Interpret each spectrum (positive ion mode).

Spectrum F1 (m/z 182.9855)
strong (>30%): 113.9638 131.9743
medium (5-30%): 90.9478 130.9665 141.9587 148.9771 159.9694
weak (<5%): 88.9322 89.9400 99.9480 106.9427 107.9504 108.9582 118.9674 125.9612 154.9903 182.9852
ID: Reads as inorganic or metal-containing ion. RT = 5.3 min

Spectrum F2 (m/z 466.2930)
strong (>30%): 169.0263 [C4H10O5P+] 337.2738 [C21H37O3+]
medium (5-30%): 81.0701 [C6H9+] 83.0856 [C6H11+] 93.0700 [C7H9+] 95.0857 [C7H11+] 109.1012 [C8H13+] 112.9999 [CH6O4P+] 119.0858 [C9H11+] 263.2368 [C18H31O+]
weak (<5%): 79.0546 97.1015 107.0854 121.1013 [C9H13+] 123.1169 133.1013 135.1163 147.1171
ID: Tentatively CCCCCC=CCC=CCCCCCCCC(=O)OCC(O)COP(=O)(O)OC or a related isomer (C22H41O7P, [M+NH4]+). Class: Glycerophospholipids. RT = 5.3 min.
Possible structures for C22H41O7P [M+NH4]+ (probability): CCCCCC=CCC=CCCCCCCCC(=O)OCC(O)COP(=O)(O)OC 52% | CCCCCC=CCC=CCCCCCCCC(=O)OC(CO)COP(=O)(O)OC (in silico) 4% | none of these 44%

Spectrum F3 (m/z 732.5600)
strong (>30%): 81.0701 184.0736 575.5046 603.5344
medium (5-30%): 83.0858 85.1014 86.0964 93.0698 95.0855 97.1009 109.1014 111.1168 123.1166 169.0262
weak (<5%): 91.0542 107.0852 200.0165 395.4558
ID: Fragments with one fitting formula: 123.1166 C9H15+, 111.1168 C8H15+, 109.1014 C8H13+, 97.1009 C7H13+, 95.0855 C7H11+, 93.0698 C7H9+, 86.0964 C5H12N+, 85.1014 C6H13+, 83.0858 C6H11+, 81.0701 C6H9+. No formula scored well. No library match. RT = 5.3 min

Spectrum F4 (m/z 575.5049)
strong (>30%): 81.0701 [C6H9+] 95.0856 [C7H11+] 109.1012 [C8H13+] 575.5031 [C37H67O4+ precursor]
medium (5-30%): 79.0546 [C6H7+] 83.0856 [C6H11+] 85.1014 [C6H13+] 93.0700 [C7H9+] 97.1013 [C7H13+] 105.0704 [C8H9+] 107.0856 [C8H11+] 119.0856 [C9H11+] 121.1015 [C9H13+] 123.1168 [C9H15+] 135.1166 [C10H15+] 137.1323 [C10H17+] 239.2377 [C16H31O+]
weak (<5%): 91.0544 [C7H7+] 96.0892 133.1012 [C10H13+] 147.1170 149.1330 161.1322 163.1481 [C12H19+] 221.2252 245.2267 263.2372 [C18H31O+] 447.3465 [C28H47O4+]
ID: Ion formula probably C37H67O4+. This spectrum alone may not be enough to confirm it. RT = 5.3 min

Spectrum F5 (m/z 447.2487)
strong (>30%): 447.2484 [C20H41NaO7P+ precursor]
medium (5-30%): 95.0856 [C7H11+] 134.9819 [CH5NaO4P+] 209.0182 [C4H11NaO6P+] 313.2728 [C19H37O3+] 335.2574 353.2668 [C19H38NaO4+ (loss of CH3O3P)] 429.2370 [C20H39NaO6P+ (loss of H2O)]
weak (<5%): 81.0704 [C6H9+] 83.0857 [C6H11+] 85.1012 [C6H13+] 93.0702 [C7H9+] 109.1012 [C8H13+] 112.9998 141.0081 166.0453 169.0262 176.9934 201.0564 382.6682 415.2211 [C19H37NaO6P+ (loss of CH4O)]
ID: Tentatively CCCCCCCCCCCCCCCC(=O)OCC(O)COP(=O)(O)OC or a related isomer (C20H41O7P, [M+Na]+). Class: Glycerophospholipids. RT = 5.3 min.
Possible structures for C20H41O7P [M+Na]+ (probability): CCCCCCCCCCCCCCCC(=O)OCC(O)COP(=O)(O)OC 63% | CCCCCCCCCCCCCCCC(=O)OC(CO)COP(=O)(O)OC (in silico) 4% | none of these 33%

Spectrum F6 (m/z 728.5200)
strong (>30%): 81.0701 [C6H9+] 599.5036 [C39H67O4+]
medium (5-30%): 79.0545 [C6H7+] 83.0858 [C6H11+] 91.0543 [C7H7+] 93.0700 [C7H9+] 95.0856 [C7H11+] 107.0857 [C8H11+] 109.1013 [C8H13+] 121.1012 [C9H13+] 123.1170 [C9H15+] 169.0261 [C4H10O5P+] 263.2373 [C18H31O+]
weak (<5%): 97.1013 [C7H13+] 105.0699 112.9999 119.0854 133.1013 [C10H13+] 135.1170 [C10H15+] 137.1331 147.1173 149.1324 161.1327 175.1484 184.0737 337.2752
ID: Ion formula probably C40H75NO8P+. Class: Glycerophospholipids. RT = 5.3 min

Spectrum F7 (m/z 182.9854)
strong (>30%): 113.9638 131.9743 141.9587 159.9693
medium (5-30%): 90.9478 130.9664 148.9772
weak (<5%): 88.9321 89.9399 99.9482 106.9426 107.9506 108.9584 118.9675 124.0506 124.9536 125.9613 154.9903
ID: Reads as inorganic or metal-containing ion. RT = 5.4 min

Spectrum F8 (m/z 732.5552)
strong (>30%): 81.0702 [C6H9+] 89.0598 95.0856 [C7H11+] 184.0734 [C5H15NO4P+] 575.5026 [C37H67O4+] 603.5341 [C39H71O4+]
medium (5-30%): 79.0547 [C6H7+] 83.0857 [C6H11+] 85.1012 [C6H13+] 86.0966 93.0700 [C7H9+] 97.1013 [C7H13+] 109.1013 [C8H13+] 112.9997 [CH6O4P+] 117.0910 [C6H13O2+] 123.1169 [C9H15+] 133.0860 169.0262 [C4H10O5P+] 177.1127
weak (<5%): 87.0442 [C4H7O2+] 111.1173 121.1016 [C9H13+] 137.1327 [C10H17+] 224.1666 263.2373 313.2745 337.2763 603.4408 [C33H64O7P+]
ID: Composition C40H79NO8P+; not identified further. Class: Glycerophospholipids. This scan alone may not settle the call. RT = 5.4 min

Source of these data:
Organism: Cucumis melo
Instrument: q-exactive
Treatment: untreated seeds (control)
Time: 45 days plant
Material: stem
Study: Bacterized plants 2 - control and 3610
Tags: Bacillus, melon
Repository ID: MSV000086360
